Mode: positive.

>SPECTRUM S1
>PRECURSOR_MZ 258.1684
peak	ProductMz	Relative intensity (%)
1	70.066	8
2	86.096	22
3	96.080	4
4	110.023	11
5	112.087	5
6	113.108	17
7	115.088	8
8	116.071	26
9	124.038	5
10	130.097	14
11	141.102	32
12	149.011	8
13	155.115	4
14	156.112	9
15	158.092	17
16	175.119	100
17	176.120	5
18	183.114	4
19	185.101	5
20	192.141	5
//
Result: Small ions: 116.071 C5H10NO2+, 113.108 C6H13N2+, 86.096 C5H12N+. It comes off at 2.2 min.

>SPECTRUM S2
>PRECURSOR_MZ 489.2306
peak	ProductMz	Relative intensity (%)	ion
1	87.054	18
2	102.054	38
3	157.061	43	C6H9N2O3+
4	166.085	29	C9H12NO2+
5	171.076	26	C7H11N2O3+
6	181.061	40	C8H9N2O3+
7	183.076	14	C8H11N2O3+
8	185.056	29
9	187.108	37	C8H15N2O3+
10	199.072	50
11	209.054	21
12	212.092	45
13	216.098	100	C8H14N3O4+
14	217.098	15	C12H13N2O2+
15	226.082	46	C9H12N3O4+
16	227.068	39	C10H7N6O+
17	229.119	40
18	244.093	97	C9H14N3O5+
19	246.144	32	C10H20N3O4+
20	294.142	25
21	300.081	19	C11H14N3O7+
22	322.139	16	C15H20N3O5+
23	324.085	18	C15H16O8+•
24	340.149	16	C15H22N3O6+
25	342.092	19	C13H16N3O8+
26	358.136	19	C13H20N5O7+
27	359.120	52	C13H19N4O8+
28	385.170	21	C16H25N4O7+
//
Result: Tentatively CCC(C)C(NC(=O)C(CC(N)=O)NC(=O)C(CCC(=O)O)NC(=O)C(N)CC(N)=O)C(=O)O or a related isomer (C19H32N6O9, [M+H]+). Estimated probability 0.52. It comes off at 1.0 min.
Chance of each structure for C19H32N6O9 [M+H]+: CCC(C)C(NC(=O)C(CC(N)=O)NC(=O)C(CCC(=O)O)NC(=O)C(N)CC(N)=O)C(=O)O: 0.25; CC(C)CC(NC(=O)C(CC(N)=O)NC(=O)C(CCC(=O)O)NC(=O)C(N)CC(N)=O)C(=O)O (in silico): 0.08; something else: 0.67

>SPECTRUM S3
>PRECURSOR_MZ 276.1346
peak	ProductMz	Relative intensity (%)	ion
1	118.065	10	C8H8N+
2	130.065	6	C9H8N+
3	132.080	9	C9H10N+
4	142.065	3
5	143.071	3
6	144.080	17	C10H10N+
7	146.059	64	C9H8NO+
8	147.062	5
9	159.091	14	C10H11N2+
10	170.059	8	C11H8NO+
11	188.071	100	C11H10NO2+ (loss of C3H8N2O)
12	189.073	8
13	205.097	5	C11H13N2O2+ (loss of C3H5NO)
//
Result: Likely Alanyl-tryptophan, CC(N)C(=O)NC(Cc1c[nH]c2ccccc12)C(=O)O or a close isomer (C14H17N3O3, [M+H]+). Class: Carboxylic acids and derivatives. Estimated probability 0.71. It comes off at 1.8 min.
Chance of each structure for C14H17N3O3 [M+H]+: Alanyl-tryptophan, CC(N)C(=O)NC(Cc1c[nH]c2ccccc12)C(=O)O: 0.71; something else: 0.29

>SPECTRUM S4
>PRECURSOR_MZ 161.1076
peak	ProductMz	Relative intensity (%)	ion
1	91.055	2
2	103.054	4	C8H7+ (loss of C2H6N2)
3	115.053	18	C9H7+ (loss of CH6N2)
4	116.058	4
5	117.069	21	C9H9+ (loss of CH4N2)
6	118.061	3
7	127.054	3
8	128.047	2
9	128.064	3
10	130.063	2
11	142.065	4
12	143.072	40	C10H9N+•
13	144.080	100	C10H10N+ (loss of NH3)
14	145.083	9
15	155.060	7
//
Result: [M+H]+ of C10H12N2, probably Tryptamine, NCCc1c[nH]c2ccccc12. Class: Indoles and derivatives. Estimated probability 0.83. It comes off at 1.3 min.
Chance of each structure for C10H12N2 [M+H]+: Tryptamine, NCCc1c[nH]c2ccccc12: 0.83; something else: 0.17

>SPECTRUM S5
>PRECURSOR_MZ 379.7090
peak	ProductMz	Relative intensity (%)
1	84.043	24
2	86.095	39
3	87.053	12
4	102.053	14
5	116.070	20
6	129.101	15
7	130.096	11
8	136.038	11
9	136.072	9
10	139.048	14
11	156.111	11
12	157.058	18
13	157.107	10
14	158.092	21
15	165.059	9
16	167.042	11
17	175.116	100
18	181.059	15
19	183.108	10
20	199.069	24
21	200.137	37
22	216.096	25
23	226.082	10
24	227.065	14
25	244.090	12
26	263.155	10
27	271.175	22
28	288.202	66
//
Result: Small ions: 130.096 C5H12N3O+, 116.070 C5H10NO2+, 86.095 C5H12N+. It comes off at 2.6 min.

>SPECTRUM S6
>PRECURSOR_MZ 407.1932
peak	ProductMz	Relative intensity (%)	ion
1	70.065	20	C4H8N+
2	83.061	4
3	84.044	10	C4H6NO+
4	101.068	15
5	115.086	49	C5H11N2O+
6	129.065	4
7	136.075	29	C8H10NO+
8	137.075	3
9	153.102	7	C8H13N2O+
10	157.064	6	C11H9O+
11	165.055	14	C9H9O3+
12	166.056	3
13	182.081	34	C9H12NO3+
14	183.084	7
15	198.124	37	C9H16N3O2+
16	199.125	4
17	226.118	35	C10H16N3O3+
18	227.122	5
19	244.128	4	C10H18N3O4+
20	246.116	5
21	247.108	47	C13H15N2O3+
22	248.108	9	C17H14NO+
23	292.130	100
24	293.116	41	C17H15N3O2+•
25	294.118	11
26	310.139	14	C14H20N3O5+ (loss of C5H7NO)
27	390.163	8	C19H24N3O6+ (loss of NH3)
28	407.194	12	precursor
//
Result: Likely Pro-Gln-Tyr, NC(=O)CCC(NC(=O)C1CCCN1)C(=O)NC(Cc1ccc(O)cc1)C(=O)O or a close isomer (C19H26N4O6, [M+H]+). Class: Polypeptides. Estimated probability 0.79. It comes off at 0.8 min.
Chance of each structure for C19H26N4O6 [M+H]+: Pro-Gln-Tyr, NC(=O)CCC(NC(=O)C1CCCN1)C(=O)NC(Cc1ccc(O)cc1)C(=O)O: 0.79; something else: 0.21

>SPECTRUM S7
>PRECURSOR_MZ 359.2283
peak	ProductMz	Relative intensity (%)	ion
1	70.064	5	C4H8N+
2	72.080	5	C4H10N+
3	83.060	10	C4H7N2+
4	84.043	18
5	86.096	13	C5H12N+
6	101.069	10
7	129.066	6	C5H9N2O2+
8	132.103	6
9	138.090	39
10	155.118	17	C8H15N2O+
11	156.121	3
12	182.128	89	C9H16N3O+
13	183.113	100	C9H15N2O2+
14	184.114	7
15	200.138	31	C9H18N3O2+
16	210.124	7	C10H16N3O2+
17	228.138	4
18	231.170	6	C11H23N2O3+
19	341.216	12	C16H29N4O4+ (loss of H2O)
//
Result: Tentatively Gln-Val-Leu, CC(C)CC(NC(=O)C(NC(=O)C(N)CCC(N)=O)C(C)C)C(=O)O or a related isomer (C16H30N4O5, [M+H]+). Class: Carboxylic acids and derivatives. Estimated probability 0.52. It comes off at 2.3 min.
Chance of each structure for C16H30N4O5 [M+H]+: Gln-Val-Leu, CC(C)CC(NC(=O)C(NC(=O)C(N)CCC(N)=O)C(C)C)C(=O)O: 0.37; Gln-Val-Ile, CCC(C)C(NC(=O)C(NC(=O)C(N)CCC(N)=O)C(C)C)C(=O)O: 0.11; something else: 0.52

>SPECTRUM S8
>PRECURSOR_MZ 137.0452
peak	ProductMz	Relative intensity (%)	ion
1	67.029	2
2	77.038	2
3	82.040	11	C3H4N3+ (loss of C2HNO)
4	83.023	2
5	91.054	21
6	92.024	6	C4H2N3+ (loss of CH3NO)
7	93.007	3
8	93.069	5
9	94.039	14	C4H4N3+ (loss of HNCO)
10	95.047	6
11	102.045	2
12	103.053	21
13	105.043	4
14	107.049	3
15	109.049	2
16	110.035	71	C4H4N3O+ (loss of HCN)
17	117.056	2
18	119.035	61	C5H3N4+ (loss of H2O)
19	120.021	5
20	120.037	4
21	121.064	18
22	122.071	2
23	137.045	100	precursor
//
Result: [M+H]+ of C5H4N4O, probably Hypoxanthine, Oc1ncnc2nc[nH]c12. Estimated probability 0.82. It comes off at 0.3 min.
Chance of each structure for C5H4N4O [M+H]+: Hypoxanthine, Oc1ncnc2nc[nH]c12: 0.82; Allopurinol, Oc1ncnc2n[nH]cc12: 0.05; something else: 0.13

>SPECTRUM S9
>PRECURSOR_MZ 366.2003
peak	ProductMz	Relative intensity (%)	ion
1	86.095	77	C5H12N+
2	87.098	5
3	119.048	8	C8H7O+
4	123.043	11	C7H7O2+
5	136.074	74
6	137.077	6
7	147.043	9	C9H7O2+
8	157.132	46
9	158.135	3
10	165.053	64
11	166.057	4
12	182.080	100	C9H12NO3+
13	183.083	8
14	185.128	10	C9H17N2O2+
15	207.111	7	C11H15N2O2+
16	253.116	21	C12H17N2O4+
//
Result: Ion C18H28N3O5+, likely [M+H]+ of C18H27N3O5; structure open. Class: Polypeptides. Estimated probability 1.00. It comes off at 2.6 min.
Chance of each structure for C18H27N3O5 [M+H]+: Ile-Ala-Tyr, CCC(C)C(N)C(=O)NC(C)C(=O)NC(Cc1ccc(O)cc1)C(=O)O: 0.07; Leu-Ala-Tyr, CC(C)CC(N)C(=O)NC(C)C(=O)NC(Cc1ccc(O)cc1)C(=O)O: 0.06; something else: 0.87

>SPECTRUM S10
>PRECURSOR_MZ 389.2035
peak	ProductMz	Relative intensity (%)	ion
1	83.058	5
2	84.044	49	C4H6NO+
3	86.097	21	C5H12N+
4	101.071	8	C4H9N2O+
5	102.055	34	C4H8NO2+
6	129.065	100	C5H9N2O2+
7	130.071	6
8	132.102	40	C6H14NO2+
9	147.075	30	C5H11N2O3+
10	167.083	16
11	168.083	6
12	178.050	13	C9H8NO3+
13	195.076	25	C9H11N2O3+
14	197.127	53	C10H17N2O2+
15	198.132	5
16	206.044	5	C10H8NO4+
17	212.102	33	C9H14N3O3+
18	213.087	8	C9H13N2O4+
19	223.067	7	C5H11N4O6+
20	230.115	5
21	240.098	20	C10H14N3O4+
22	241.079	11	C5H13N4O7+
23	242.152	30
24	243.135	51	C11H19N2O4+
25	258.108	6	C10H16N3O5+
26	308.163	8
27	354.161	5
28	371.190	7	C16H27N4O6+ (loss of H2O)
//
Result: Tentatively Glu-Gln-Leu, CC(C)CC(NC(=O)C(CCC(N)=O)NC(=O)C(N)CCC(=O)O)C(=O)O or a related isomer (C16H28N4O7, [M+H]+). Class: Carboxylic acids and derivatives. Estimated probability 0.51. It comes off at 1.1 min.
Chance of each structure for C16H28N4O7 [M+H]+: Glu-Gln-Leu, CC(C)CC(NC(=O)C(CCC(N)=O)NC(=O)C(N)CCC(=O)O)C(=O)O: 0.24; Glu-Gln-Ile, CCC(C)C(NC(=O)C(CCC(N)=O)NC(=O)C(N)CCC(=O)O)C(=O)O: 0.06; Gln-Glu-Leu, CC(C)CC(NC(=O)C(CCC(=O)O)NC(=O)C(N)CCC(N)=O)C(=O)O: 0.03; something else: 0.67

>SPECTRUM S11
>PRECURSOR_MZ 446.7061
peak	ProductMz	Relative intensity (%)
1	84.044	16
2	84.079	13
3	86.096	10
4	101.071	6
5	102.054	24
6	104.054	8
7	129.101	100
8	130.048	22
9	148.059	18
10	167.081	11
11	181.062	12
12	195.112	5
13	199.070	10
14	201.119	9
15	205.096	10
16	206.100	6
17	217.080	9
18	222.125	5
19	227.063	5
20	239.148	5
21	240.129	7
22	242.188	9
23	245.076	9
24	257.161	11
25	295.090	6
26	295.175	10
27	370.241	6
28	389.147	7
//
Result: Small ions: 102.054 C4H8NO2+, 101.071 C4H9N2O+, 86.096 C5H12N+. It comes off at 2.4 min.

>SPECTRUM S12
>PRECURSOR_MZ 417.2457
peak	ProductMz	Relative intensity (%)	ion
1	70.065	13	C4H8N+
2	86.097	5	C5H12N+
3	112.086	21	C5H10N3+
4	132.101	7	C6H14NO2+
5	157.105	9
6	175.117	6	C6H15N4O2+
7	197.128	10	C10H17N2O2+
8	199.107	11	C9H15N2O3+
9	200.109	4
10	224.104	4
11	226.118	6	C10H16N3O3+
12	227.105	4
13	241.128	48	C10H17N4O3+
14	242.126	4
15	243.135	13
16	244.131	4
17	252.098	4
18	258.154	10	C10H20N5O3+
19	269.120	7	C6H17N6O6+
20	286.152	5
21	287.133	34	C11H19N4O5+
22	288.138	5
23	304.162	61	C11H22N5O5+
24	305.164	12
25	358.198	4	C16H28N3O6+ (loss of CH5N3)
26	400.221	35
27	401.217	7
28	417.245	100	precursor
//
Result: Tentatively Arg-Glu-Ile, CCC(C)C(NC(=O)C(CCC(=O)O)NC(=O)C(N)CCCN=C(N)N)C(=O)O or a related isomer (C17H32N6O6, [M+H]+). Class: Polypeptides. Estimated probability 0.51. It comes off at 0.5 min.
Chance of each structure for C17H32N6O6 [M+H]+: Arg-Glu-Ile, CCC(C)C(NC(=O)C(CCC(=O)O)NC(=O)C(N)CCCN=C(N)N)C(=O)O: 0.16; Arg-Glu-Leu, CC(C)CC(NC(=O)C(CCC(=O)O)NC(=O)C(N)CCCN=C(N)N)C(=O)O: 0.10; something else: 0.74

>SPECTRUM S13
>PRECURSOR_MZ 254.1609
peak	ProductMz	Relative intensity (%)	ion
1	70.065	3
2	98.059	9	C5H8NO+
3	119.049	3
4	122.095	2
5	123.044	5	C7H7O2+
6	125.070	24	C6H9N2O+
7	136.075	17	C8H10NO+
8	137.077	4
9	147.045	3
10	154.072	3
11	165.053	7
12	167.117	27	C9H15N2O+ (loss of C2H5N3O)
13	168.120	2
14	194.129	5	C10H16N3O+ (loss of CH4N2O)
15	195.113	100	C10H15N2O2+ (loss of CH5N3)
16	196.116	8
17	254.162	8	precursor
//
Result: Tentatively Verpacamide A, NC(N)=NCCCC1NC(=O)C2CCCN2C1=O or a related isomer (C11H19N5O2, [M+H]+). Class: Carboxylic acids and derivatives. Estimated probability 0.70. It comes off at 0.4 min.
Chance of each structure for C11H19N5O2 [M+H]+: Verpacamide A, NC(N)=NCCCC1NC(=O)C2CCCN2C1=O: 0.70; something else: 0.30

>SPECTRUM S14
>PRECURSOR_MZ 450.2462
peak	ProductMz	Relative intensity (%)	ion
1	70.065	6	C4H8N+
2	112.086	25	C5H10N3+
3	115.087	11	C5H11N2O+
4	120.081	7	C8H10N+
5	140.082	11	C6H10N3O+
6	157.108	37	C6H13N4O+
7	158.111	7
8	166.087	14	C9H12NO2+
9	226.119	11	C10H16N3O3+
10	231.112	8	C13H15N2O2+
11	234.090	9	C16H12NO+
12	240.143	28
13	244.130	7
14	257.174	7
15	268.136	8
16	276.133	11	C14H18N3O3+
17	277.115	11	C12H15N5O3+•
18	285.162	8
19	286.152	45
20	287.155	8
21	303.178	56	C11H23N6O4+
22	304.189	5	C14H22N7O+
23	433.219	38	C20H29N6O5+ (loss of NH3)
24	450.246	100	precursor
//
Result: Likely Arg-Gln-Phe, NC(=O)CCC(NC(=O)C(N)CCCN=C(N)N)C(=O)NC(Cc1ccccc1)C(=O)O or a close isomer (C20H31N7O5, [M+H]+). Class: Polypeptides. Estimated probability 0.74. It comes off at 0.6 min.
Chance of each structure for C20H31N7O5 [M+H]+: Arg-Gln-Phe, NC(=O)CCC(NC(=O)C(N)CCCN=C(N)N)C(=O)NC(Cc1ccccc1)C(=O)O: 0.74; something else: 0.26

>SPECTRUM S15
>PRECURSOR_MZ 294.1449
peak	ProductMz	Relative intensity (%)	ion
1	83.059	17	C4H7N2+
2	84.044	20	C4H6NO+
3	101.071	4	C4H9N2O+
4	103.054	7	C8H7+
5	120.080	100	C8H10N+
6	121.086	5
7	166.086	33	C9H12NO2+
8	186.090	4	C12H12NO+
9	231.115	10
10	232.115	4
11	276.134	18	C14H18N3O3+ (loss of H2O)
12	277.114	4
//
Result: Tentatively Gln-Phe, NC(=O)CCC(N)C(=O)NC(Cc1ccccc1)C(=O)O or a related isomer (C14H19N3O4, [M+H]+). Class: Carboxylic acids and derivatives. Estimated probability 0.68. It comes off at 1.0 min.
Chance of each structure for C14H19N3O4 [M+H]+: Gln-Phe, NC(=O)CCC(N)C(=O)NC(Cc1ccccc1)C(=O)O: 0.68; something else: 0.32

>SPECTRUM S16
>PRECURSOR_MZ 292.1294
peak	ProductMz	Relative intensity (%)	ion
1	115.053	2
2	118.064	8	C8H8N+
3	120.077	3
4	130.065	8	C9H8N+
5	132.080	11	C9H10N+
6	142.064	2
7	144.079	20	C10H10N+
8	145.084	3
9	146.059	51	C9H8NO+
10	147.064	4
11	158.079	3
12	159.090	12	C10H11N2+
13	170.060	12	C11H8NO+
14	188.070	100	C11H10NO2+
15	189.074	13
16	205.096	6	C11H13N2O2+ (loss of C3H5NO2)
//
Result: Tentatively NC(CO)C(=O)NC(Cc1c[nH]c2ccccc12)C(=O)O or a related isomer (C14H17N3O4, [M+H]+). Class: Carboxylic acids and derivatives. Estimated probability 0.68. It comes off at 1.6 min.
Chance of each structure for C14H17N3O4 [M+H]+: NC(CO)C(=O)NC(Cc1c[nH]c2ccccc12)C(=O)O: 0.68; something else: 0.32

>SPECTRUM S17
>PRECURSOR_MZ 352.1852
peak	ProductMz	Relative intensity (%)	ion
1	86.095	42	C5H12N+
2	87.100	2
3	91.053	3
4	119.048	5	C8H7O+
5	123.043	11	C7H7O2+
6	136.074	100	C8H10NO+
7	137.078	6
8	143.117	10	C7H15N2O+
9	147.042	8
10	165.053	57	C9H9O3+
11	166.056	5
12	171.111	5
13	182.080	79	C9H12NO3+
14	183.083	5
15	193.095	30
16	194.098	2
17	239.101	29	C11H15N2O4+
//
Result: Tentatively Leu-Gly-Tyr, CC(C)CC(N)C(=O)NCC(=O)NC(Cc1ccc(O)cc1)C(=O)O or a related isomer (C17H25N3O5, [M+H]+). Class: Polypeptides. Estimated probability 0.51. It comes off at 2.5 min.
Chance of each structure for C17H25N3O5 [M+H]+: Leu-Gly-Tyr, CC(C)CC(N)C(=O)NCC(=O)NC(Cc1ccc(O)cc1)C(=O)O: 0.51; Ile-Gly-Tyr, CCC(C)C(N)C(=O)NCC(=O)NC(Cc1ccc(O)cc1)C(=O)O: 0.07; Gly-Leu-Tyr, CC(C)CC(NC(=O)CN)C(=O)NC(Cc1ccc(O)cc1)C(=O)O: 0.04; something else: 0.38

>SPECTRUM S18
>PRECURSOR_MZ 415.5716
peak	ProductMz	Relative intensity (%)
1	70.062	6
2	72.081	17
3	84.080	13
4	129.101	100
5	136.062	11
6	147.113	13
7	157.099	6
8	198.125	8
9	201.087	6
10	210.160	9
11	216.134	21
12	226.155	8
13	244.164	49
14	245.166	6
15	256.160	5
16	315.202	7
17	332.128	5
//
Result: Small ions: 84.080 C5H10N+, 72.081 C4H10N+. It comes off at 2.3 min.

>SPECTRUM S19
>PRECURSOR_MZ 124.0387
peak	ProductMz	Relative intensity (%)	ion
1	78.034	44	C5H4N+ (loss of CH2O2)
2	80.049	100	C5H6N+ (loss of CO2)
3	81.051	6
4	96.044	47	C5H6NO+ (loss of CO)
5	97.044	3
6	106.029	5	C6H4NO+ (loss of H2O)
7	111.032	11	C5H5NO2+•
8	124.039	68	precursor
//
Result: [M+H]+ of C6H5NO2, probably nicotinic acid, O=C(O)c1cccnc1. Class: Pyridines and derivatives. Estimated probability 0.89. It comes off at 0.3 min.
Chance of each structure for C6H5NO2 [M+H]+: nicotinic acid, O=C(O)c1cccnc1: 0.89; something else: 0.11

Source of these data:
Species: Mus musculus
MS platform: impact
Method: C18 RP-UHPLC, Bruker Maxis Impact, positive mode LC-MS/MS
